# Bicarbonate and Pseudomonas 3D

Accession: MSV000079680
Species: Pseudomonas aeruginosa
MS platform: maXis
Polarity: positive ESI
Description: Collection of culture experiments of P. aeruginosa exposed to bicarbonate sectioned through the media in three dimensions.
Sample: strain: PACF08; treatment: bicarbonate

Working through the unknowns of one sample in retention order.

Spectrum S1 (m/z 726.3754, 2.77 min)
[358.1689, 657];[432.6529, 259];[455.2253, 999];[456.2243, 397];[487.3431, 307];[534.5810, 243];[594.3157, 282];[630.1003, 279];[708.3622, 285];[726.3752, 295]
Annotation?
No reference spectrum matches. Formula candidates: C42H52N3O8+ (73% of fragment height). Neutral losses: H2O to 708.3622.

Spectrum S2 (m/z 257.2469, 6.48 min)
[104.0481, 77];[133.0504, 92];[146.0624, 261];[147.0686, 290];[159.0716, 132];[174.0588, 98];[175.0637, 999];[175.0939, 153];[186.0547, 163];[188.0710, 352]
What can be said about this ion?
Best ion formula, uncertain: C16H33O2+. Some main peaks are unassigned, so the spectrum may be mixed.

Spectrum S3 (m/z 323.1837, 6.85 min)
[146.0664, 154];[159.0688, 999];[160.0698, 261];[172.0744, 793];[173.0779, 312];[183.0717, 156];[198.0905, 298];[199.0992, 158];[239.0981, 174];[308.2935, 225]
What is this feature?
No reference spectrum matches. No formula scored well.

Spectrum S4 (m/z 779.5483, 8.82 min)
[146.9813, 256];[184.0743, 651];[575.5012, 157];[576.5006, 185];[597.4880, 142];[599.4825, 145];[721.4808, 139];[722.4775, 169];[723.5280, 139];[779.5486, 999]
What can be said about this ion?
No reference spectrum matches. No formula scored well. Neutral losses: C6H12O6 to 599.4825.

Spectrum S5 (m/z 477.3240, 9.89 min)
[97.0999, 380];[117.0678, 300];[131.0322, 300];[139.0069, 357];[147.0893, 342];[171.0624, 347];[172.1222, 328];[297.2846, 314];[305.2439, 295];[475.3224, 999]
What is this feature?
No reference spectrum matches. No formula scored well. Low-mass fragments fit 97.0999 C7H13+.

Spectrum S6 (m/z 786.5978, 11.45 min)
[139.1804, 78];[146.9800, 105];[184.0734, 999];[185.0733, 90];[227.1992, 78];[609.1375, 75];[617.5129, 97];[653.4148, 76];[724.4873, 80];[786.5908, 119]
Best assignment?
Best ion formula, uncertain: C44H85NO8P+. Likely class: Glycerophospholipids. (p = 0.90).
Assigned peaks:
  184.0734 C5H15NO4P+
  227.1992 C14H27O2+
  617.5129 C39H69O5+
  786.5908 C44H85NO8P+ precursor
